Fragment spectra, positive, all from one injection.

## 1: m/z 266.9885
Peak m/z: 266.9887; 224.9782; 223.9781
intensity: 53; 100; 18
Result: Likely inorganic or metal-containing ion. (p = 0.80). It comes off at 86.2 min.

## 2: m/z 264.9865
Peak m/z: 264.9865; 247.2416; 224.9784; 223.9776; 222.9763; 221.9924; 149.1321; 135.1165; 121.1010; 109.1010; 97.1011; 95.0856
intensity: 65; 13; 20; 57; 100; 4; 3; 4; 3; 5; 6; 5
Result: Precursor loses C2H2O to 222.9763. No confident formula. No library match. It comes off at 86.0 min.

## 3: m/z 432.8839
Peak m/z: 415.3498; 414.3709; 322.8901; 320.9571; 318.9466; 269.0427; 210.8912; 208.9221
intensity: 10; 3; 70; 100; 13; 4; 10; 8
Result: Likely inorganic or metal-containing ion. (p = 0.80). It comes off at 86.1 min.

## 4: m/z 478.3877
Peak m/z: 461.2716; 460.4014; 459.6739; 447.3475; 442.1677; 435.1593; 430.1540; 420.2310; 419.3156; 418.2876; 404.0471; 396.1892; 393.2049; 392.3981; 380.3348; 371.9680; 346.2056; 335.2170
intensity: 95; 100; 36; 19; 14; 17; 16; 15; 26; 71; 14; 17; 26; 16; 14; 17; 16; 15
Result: Ion formula probably C29H52NO4+. A better scan would help confirm this. It comes off at 85.9 min.

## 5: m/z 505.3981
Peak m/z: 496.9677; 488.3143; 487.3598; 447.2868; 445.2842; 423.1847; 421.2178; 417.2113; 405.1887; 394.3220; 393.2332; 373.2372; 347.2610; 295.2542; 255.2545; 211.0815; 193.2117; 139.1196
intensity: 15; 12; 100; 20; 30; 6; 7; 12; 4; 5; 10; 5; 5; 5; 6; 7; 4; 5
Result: Ion formula probably C30H53N2O4+. A better scan would help confirm this. Much of the strong signal is not assigned to this ion. It comes off at 86.2 min.

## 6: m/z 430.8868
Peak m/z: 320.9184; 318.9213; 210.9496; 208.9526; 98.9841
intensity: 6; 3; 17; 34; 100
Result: Likely inorganic or metal-containing ion. (p = 0.80). It comes off at 85.9 min.

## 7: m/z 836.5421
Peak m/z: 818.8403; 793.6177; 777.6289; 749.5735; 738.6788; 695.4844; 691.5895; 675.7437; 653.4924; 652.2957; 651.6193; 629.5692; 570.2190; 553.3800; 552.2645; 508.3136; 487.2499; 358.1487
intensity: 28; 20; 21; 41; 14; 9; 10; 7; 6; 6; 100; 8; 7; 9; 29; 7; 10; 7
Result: Ion formula probably C46H79NO10P+. A better scan would help confirm this. It comes off at 86.2 min.

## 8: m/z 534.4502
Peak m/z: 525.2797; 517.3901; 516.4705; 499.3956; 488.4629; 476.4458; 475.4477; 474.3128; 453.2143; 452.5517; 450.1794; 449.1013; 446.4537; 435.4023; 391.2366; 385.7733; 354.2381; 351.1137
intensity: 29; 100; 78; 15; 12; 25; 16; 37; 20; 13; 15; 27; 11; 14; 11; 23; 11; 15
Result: Ion formula probably C33H60NO4+. A better scan would help confirm this. Much of the strong signal is not assigned to this ion. It comes off at 86.1 min.

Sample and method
Organism: Mus musculus
Instrument: LTQ Orbitrap Velos
Study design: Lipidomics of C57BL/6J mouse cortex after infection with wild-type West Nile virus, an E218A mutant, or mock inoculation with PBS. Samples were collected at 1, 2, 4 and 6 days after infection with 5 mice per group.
Time: 1 days
Extract: MPLEx chloroform/methanol, lipid phase
Material: brain cortex
Treatment: mock (PBS)
Method: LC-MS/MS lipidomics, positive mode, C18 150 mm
Strain: C57BL/6J
Study: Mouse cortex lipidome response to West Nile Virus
Keywords: omics, lipidomics, WNV
MassIVE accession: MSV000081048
